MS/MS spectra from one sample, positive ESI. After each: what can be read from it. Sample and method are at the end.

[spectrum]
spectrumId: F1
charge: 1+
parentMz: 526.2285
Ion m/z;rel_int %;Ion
317.1380;100;C18H21O5+
299.1276;34;C18H19O4+
137.0595;17;C8H9O2+
151.0751;16;C9H11O2+
273.1126;14;C16H17O4+
175.0752;12;C11H11O2+
163.0751;11;C10H11O2+
271.0968;11;C16H15O4+
334.9378;9;
317.1012;6;C17H17O6+
334.9756;5;
207.1012;4;C12H15O3+
193.0860;4;
171.9421;3;
124.8718;3;
64.0259;3;
60.0918;2;
ID: [M+NH4]+ of C25H32O11; a weak lead is 4,7'-Epoxy-3'-methoxy-4',5,9,9'-lignanetetrol 9'-glucoside, COc1cc(C2Oc3c(O)cc(CCCO)cc3C2COC2OC(CO)C(O)C(O)C2O)ccc1O or something close to it. Likely class: 2-arylbenzofuran flavonoids. Confidence 0.52. RT = 226 s.
Possible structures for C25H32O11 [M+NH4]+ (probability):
4,7'-Epoxy-3'-methoxy-4',5,9,9'-lignanetetrol 9'-glucoside, COc1cc(C2Oc3c(O)cc(CCCO)cc3C2COC2OC(CO)C(O)C(O)C2O)ccc1O (28%)
Massonianoside D, COc1cc(C2Oc3c(O)cc(CCCO)cc3C2CO)ccc1OC1OC(CO)C(O)C(O)C1O (4%)
other (68%)

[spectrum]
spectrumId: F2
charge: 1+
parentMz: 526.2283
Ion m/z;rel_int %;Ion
317.1382;100;C18H21O5+
299.1276;31;C18H19O4+
151.0753;19;C9H11O2+
137.0596;18;C8H9O2+
273.1117;12;C16H17O4+
271.0964;11;C16H15O4+
175.0755;11;C11H11O2+
163.0750;7;C10H11O2+
334.9522;4;
189.0910;4;C12H13O2+
149.0601;3;
85.0288;3;
145.0495;2;
193.0855;2;
334.9985;2;
ID: [M+NH4]+ of C25H32O11; a weak lead is 4,7'-Epoxy-3'-methoxy-4',5,9,9'-lignanetetrol 9'-glucoside, COc1cc(C2Oc3c(O)cc(CCCO)cc3C2COC2OC(CO)C(O)C(O)C2O)ccc1O or something close to it. Likely class: 2-arylbenzofuran flavonoids. Confidence 0.52. RT = 227 s.
Possible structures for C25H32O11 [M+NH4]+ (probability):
4,7'-Epoxy-3'-methoxy-4',5,9,9'-lignanetetrol 9'-glucoside, COc1cc(C2Oc3c(O)cc(CCCO)cc3C2COC2OC(CO)C(O)C(O)C2O)ccc1O (28%)
Massonianoside D, COc1cc(C2Oc3c(O)cc(CCCO)cc3C2CO)ccc1OC1OC(CO)C(O)C(O)C1O (4%)
other (68%)

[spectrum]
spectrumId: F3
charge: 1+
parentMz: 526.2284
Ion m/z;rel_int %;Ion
317.1381;100;C18H21O5+
299.1273;33;C18H19O4+
151.0752;19;C9H11O2+
137.0595;16;C8H9O2+
273.1116;12;C16H17O4+
271.0965;10;C16H15O4+
175.0751;9;C11H11O2+
163.0746;6;C10H11O2+
149.0600;4;C9H9O2+
334.9431;4;
193.0860;3;
189.0909;2;
ID: [M+NH4]+ of C25H32O11; a weak lead is 4,7'-Epoxy-3'-methoxy-4',5,9,9'-lignanetetrol 9'-glucoside, COc1cc(C2Oc3c(O)cc(CCCO)cc3C2COC2OC(CO)C(O)C(O)C2O)ccc1O or something close to it. Confidence 0.52. RT = 228 s.
Possible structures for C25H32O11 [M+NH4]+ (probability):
4,7'-Epoxy-3'-methoxy-4',5,9,9'-lignanetetrol 9'-glucoside, COc1cc(C2Oc3c(O)cc(CCCO)cc3C2COC2OC(CO)C(O)C(O)C2O)ccc1O (28%)
Massonianoside D, COc1cc(C2Oc3c(O)cc(CCCO)cc3C2CO)ccc1OC1OC(CO)C(O)C(O)C1O (4%)
other (68%)

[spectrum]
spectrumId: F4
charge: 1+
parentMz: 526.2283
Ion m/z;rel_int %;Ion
317.1381;100;C18H21O5+
299.1276;28;C18H19O4+
151.0755;19;C9H11O2+
137.0596;18;C8H9O2+
163.0746;16;C10H11O2+
273.1115;12;C16H17O4+
175.0754;8;C11H11O2+
189.0910;6;C12H13O2+
271.0966;6;C16H15O4+
193.0851;4;
207.1003;3;
100.8769;3;
322.6607;3;
312.8681;3;
215.0893;3;
63.0042;2;
ID: [M+NH4]+ of C25H32O11; a weak lead is 4,7'-Epoxy-3'-methoxy-4',5,9,9'-lignanetetrol 9'-glucoside, COc1cc(C2Oc3c(O)cc(CCCO)cc3C2COC2OC(CO)C(O)C(O)C2O)ccc1O or something close to it. Confidence 0.52. RT = 229 s.
Possible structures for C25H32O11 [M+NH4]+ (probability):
4,7'-Epoxy-3'-methoxy-4',5,9,9'-lignanetetrol 9'-glucoside, COc1cc(C2Oc3c(O)cc(CCCO)cc3C2COC2OC(CO)C(O)C(O)C2O)ccc1O (28%)
Massonianoside D, COc1cc(C2Oc3c(O)cc(CCCO)cc3C2CO)ccc1OC1OC(CO)C(O)C(O)C1O (4%)
other (68%)

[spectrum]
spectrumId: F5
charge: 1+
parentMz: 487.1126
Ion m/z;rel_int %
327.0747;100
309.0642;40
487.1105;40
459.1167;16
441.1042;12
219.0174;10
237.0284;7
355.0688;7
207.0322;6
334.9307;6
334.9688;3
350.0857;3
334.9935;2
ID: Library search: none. Candidate ion formulas, none certain: C20H24ClN2O10+ (88% of fragment height). Precursor loses CO to 459.1167. RT = 230 s

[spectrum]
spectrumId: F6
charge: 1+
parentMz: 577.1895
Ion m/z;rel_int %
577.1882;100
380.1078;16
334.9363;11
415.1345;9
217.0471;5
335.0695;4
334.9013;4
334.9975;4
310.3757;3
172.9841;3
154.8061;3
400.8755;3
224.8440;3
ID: Ion formula probably C26H34NaO13+. RT = 230 s

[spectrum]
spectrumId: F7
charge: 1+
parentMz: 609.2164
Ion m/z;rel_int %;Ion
609.2156;100;precursor
447.1171;28;
382.1235;19;C16H23NaO9+•
219.0630;7;C10H12NaO4+
220.0706;6;C10H13NaO4+•
383.1320;2;
474.7917;2;
339.7519;2;
156.2017;2;
333.9292;2;
138.8889;2;
ID: C27H38NaO14+; most likely C27H38O14 as [M+Na]+. No structure assigned. This scan alone may not settle the call. Confidence 0.92. RT = 231 s.
Possible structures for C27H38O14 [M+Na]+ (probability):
COc1cc(C(O)C(CO)Oc2c(OC)cc(CCCO)cc2OC2OC(CO)C(O)C(O)C2O)cc(OC)c1O (in silico) (8%)
COc1cc(C(C)O)cc(OC)c1OC(CO)C(O)c1cc(OC)c(OC2OC(CO)C(O)C(O)C2O)c(OC)c1 (in silico) (6%)
other (86%)

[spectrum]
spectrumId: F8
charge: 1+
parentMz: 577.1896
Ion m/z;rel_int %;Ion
577.1880;100;precursor
380.1065;19;C16H21NaO9+•
415.1364;10;C20H24NaO8+
218.0551;5;C10H11NaO4+•
217.0467;3;C10H10NaO4+
132.8936;2;
76.0930;2;
181.0997;2;
57.0155;2;
ID: C26H34NaO13+; most likely C26H34O13 as [M+Na]+. No structure assigned. Confidence 0.72. RT = 232 s.
Possible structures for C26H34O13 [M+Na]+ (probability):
COc1cc(C(O)C(CO)Oc2c(OC)cc(C=CCO)cc2OC2OC(CO)C(O)C(O)C2O)ccc1O (14%)
other (86%)

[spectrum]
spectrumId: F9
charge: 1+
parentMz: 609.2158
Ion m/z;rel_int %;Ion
609.2153;100;precursor
447.1169;26;
382.1225;21;C16H23NaO9+•
220.0704;8;C10H13NaO4+•
219.0628;6;C10H12NaO4+
334.9540;5;
334.9151;4;
319.1132;2;C24H15O+
140.0380;2;
107.0840;2;
70.8897;2;
100.8981;2;
ID: C27H38NaO14+; most likely C27H38O14 as [M+Na]+. No structure assigned. Likely class: Lignan glycosides. This scan alone may not settle the call. Confidence 0.92. RT = 232 s.
Possible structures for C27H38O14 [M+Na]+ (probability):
COc1cc(C(O)C(CO)Oc2c(OC)cc(CCCO)cc2OC2OC(CO)C(O)C(O)C2O)cc(OC)c1O (in silico) (8%)
COc1cc(C(C)O)cc(OC)c1OC(CO)C(O)c1cc(OC)c(OC2OC(CO)C(O)C(O)C2O)c(OC)c1 (in silico) (6%)
other (86%)

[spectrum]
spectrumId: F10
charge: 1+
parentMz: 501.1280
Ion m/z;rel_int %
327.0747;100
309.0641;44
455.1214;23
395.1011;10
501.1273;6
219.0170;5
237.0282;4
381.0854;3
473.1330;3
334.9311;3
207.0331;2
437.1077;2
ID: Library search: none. Candidate ion formulas, none certain: C19H25N4O10S+ (92% of fragment height). Precursor loses CH2O2 to 455.1214. RT = 233 s

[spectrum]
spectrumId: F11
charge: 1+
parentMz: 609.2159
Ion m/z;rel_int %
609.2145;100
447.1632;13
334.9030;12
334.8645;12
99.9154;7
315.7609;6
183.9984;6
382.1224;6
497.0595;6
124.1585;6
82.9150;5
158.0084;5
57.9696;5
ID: Ion formula C27H38NaO14+; adduct and structure open. This scan alone may not settle the call. RT = 236 s

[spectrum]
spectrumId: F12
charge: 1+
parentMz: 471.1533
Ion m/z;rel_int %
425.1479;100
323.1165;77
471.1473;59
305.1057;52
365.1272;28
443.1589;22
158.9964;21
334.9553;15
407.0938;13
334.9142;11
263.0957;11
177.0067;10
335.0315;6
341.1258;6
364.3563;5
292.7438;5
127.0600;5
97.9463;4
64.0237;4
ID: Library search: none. Candidate ion formulas, none certain: C27H23N2O6+ (69% of fragment height). Precursor loses CO to 443.1589, CH2O2 to 425.1479. RT = 237 s

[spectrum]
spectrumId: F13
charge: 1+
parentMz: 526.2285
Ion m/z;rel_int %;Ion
317.1380;100;C18H21O5+
299.1282;32;C18H19O4+
137.0600;21;C8H9O2+
151.0751;19;C9H11O2+
273.1122;13;C16H17O4+
175.0751;12;C11H11O2+
271.0963;9;C16H15O4+
163.0752;6;C10H11O2+
317.1014;5;C17H17O6+
149.0599;4;
143.1045;3;
197.0322;3;
383.2313;3;
186.8954;3;
297.1124;3;
207.9243;2;
61.9550;2;
ID: [M+NH4]+ of C25H32O11; a weak lead is 4,7'-Epoxy-3'-methoxy-4',5,9,9'-lignanetetrol 9'-glucoside, COc1cc(C2Oc3c(O)cc(CCCO)cc3C2COC2OC(CO)C(O)C(O)C2O)ccc1O or something close to it. Likely class: 2-arylbenzofuran flavonoids. Confidence 0.52. RT = 238 s.
Possible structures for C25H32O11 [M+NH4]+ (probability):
4,7'-Epoxy-3'-methoxy-4',5,9,9'-lignanetetrol 9'-glucoside, COc1cc(C2Oc3c(O)cc(CCCO)cc3C2COC2OC(CO)C(O)C(O)C2O)ccc1O (28%)
Massonianoside D, COc1cc(C2Oc3c(O)cc(CCCO)cc3C2CO)ccc1OC1OC(CO)C(O)C(O)C1O (4%)
other (68%)

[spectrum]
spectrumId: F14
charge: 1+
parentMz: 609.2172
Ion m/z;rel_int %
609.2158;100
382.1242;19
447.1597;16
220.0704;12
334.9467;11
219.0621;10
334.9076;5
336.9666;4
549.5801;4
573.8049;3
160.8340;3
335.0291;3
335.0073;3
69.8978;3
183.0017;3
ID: Ion formula C27H38NaO14+; adduct and structure open. This scan alone may not settle the call. RT = 238 s

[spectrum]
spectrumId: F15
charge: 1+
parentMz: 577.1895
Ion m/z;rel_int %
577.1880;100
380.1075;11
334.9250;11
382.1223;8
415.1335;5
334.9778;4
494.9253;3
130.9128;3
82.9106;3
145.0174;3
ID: Ion formula probably C26H34NaO13+. This scan alone may not settle the call. RT = 238 s

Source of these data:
Species: Pycnanthemum tenuifolium
Acquired on: Orbitrap Fusion
Sample metadata: material: stem; setting: botanical garden, adult live plants
Dataset: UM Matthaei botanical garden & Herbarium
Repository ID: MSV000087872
